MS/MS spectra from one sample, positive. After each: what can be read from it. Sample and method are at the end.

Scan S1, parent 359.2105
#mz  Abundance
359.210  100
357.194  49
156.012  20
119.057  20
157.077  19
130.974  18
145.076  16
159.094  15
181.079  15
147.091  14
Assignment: By mass alone: 145.076 C9H9N2+. Retention 255 s.

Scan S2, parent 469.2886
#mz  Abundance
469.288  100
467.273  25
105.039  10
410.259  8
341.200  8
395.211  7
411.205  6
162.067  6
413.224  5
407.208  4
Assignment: Mass differences fit C4H8 to 413.224. Retention 276 s.

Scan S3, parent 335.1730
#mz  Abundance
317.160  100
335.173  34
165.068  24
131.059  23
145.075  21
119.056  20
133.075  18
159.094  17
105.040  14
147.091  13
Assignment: Unknown. Retention 279 s.

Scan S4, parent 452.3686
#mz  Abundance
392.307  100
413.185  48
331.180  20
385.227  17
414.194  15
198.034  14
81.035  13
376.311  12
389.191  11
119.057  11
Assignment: No confident match or formula. Retention 289 s.

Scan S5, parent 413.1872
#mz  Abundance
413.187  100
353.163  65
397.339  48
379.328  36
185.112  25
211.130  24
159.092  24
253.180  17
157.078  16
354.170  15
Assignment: No annotation. Retention 292 s.

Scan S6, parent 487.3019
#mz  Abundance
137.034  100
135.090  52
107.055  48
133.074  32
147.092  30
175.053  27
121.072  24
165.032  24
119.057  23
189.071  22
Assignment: Unassigned. Retention 295 s.

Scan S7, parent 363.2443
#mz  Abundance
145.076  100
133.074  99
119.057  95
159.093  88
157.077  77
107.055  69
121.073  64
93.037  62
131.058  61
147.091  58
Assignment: By mass alone: 145.076 C9H9N2+. Retention 300 s.

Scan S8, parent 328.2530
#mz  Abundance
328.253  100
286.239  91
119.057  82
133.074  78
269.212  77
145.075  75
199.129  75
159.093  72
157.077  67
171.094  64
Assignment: Unassigned. Retention 301 s.

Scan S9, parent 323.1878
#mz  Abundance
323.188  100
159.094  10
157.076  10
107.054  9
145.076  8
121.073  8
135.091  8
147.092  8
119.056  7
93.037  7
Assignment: By mass alone: 157.076 C10H9N2+, 145.076 C9H9N2+. Retention 314 s.

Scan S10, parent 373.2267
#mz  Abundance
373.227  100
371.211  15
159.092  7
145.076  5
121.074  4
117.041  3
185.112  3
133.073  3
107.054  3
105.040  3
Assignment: By mass alone: 145.076 C9H9N2+. Retention 321 s.

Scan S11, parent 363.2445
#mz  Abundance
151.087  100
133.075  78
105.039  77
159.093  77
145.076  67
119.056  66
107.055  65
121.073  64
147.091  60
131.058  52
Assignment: By mass alone: 151.087 C8H11N2O+, 145.076 C9H9N2+. Retention 322 s.

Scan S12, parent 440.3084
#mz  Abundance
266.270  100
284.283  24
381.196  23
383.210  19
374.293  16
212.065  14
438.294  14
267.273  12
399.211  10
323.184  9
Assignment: No confident match or formula. Retention 331 s.

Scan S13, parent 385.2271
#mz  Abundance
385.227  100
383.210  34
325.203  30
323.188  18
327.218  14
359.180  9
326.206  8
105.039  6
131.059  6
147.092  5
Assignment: Not annotated. Retention 343 s.

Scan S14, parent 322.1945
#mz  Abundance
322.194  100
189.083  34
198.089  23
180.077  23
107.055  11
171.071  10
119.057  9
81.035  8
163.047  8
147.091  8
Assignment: No confident match or formula. Retention 347 s.

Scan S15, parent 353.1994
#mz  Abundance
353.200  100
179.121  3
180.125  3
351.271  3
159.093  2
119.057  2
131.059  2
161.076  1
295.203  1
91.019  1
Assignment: Unknown. Retention 374 s.

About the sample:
Organism or sample type: Lobophytum sp.
Instrument: maXis
Run details: material: soft coral extract
Study: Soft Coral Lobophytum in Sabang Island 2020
Keywords: Soft Coral, Diterpene, Cembranoids
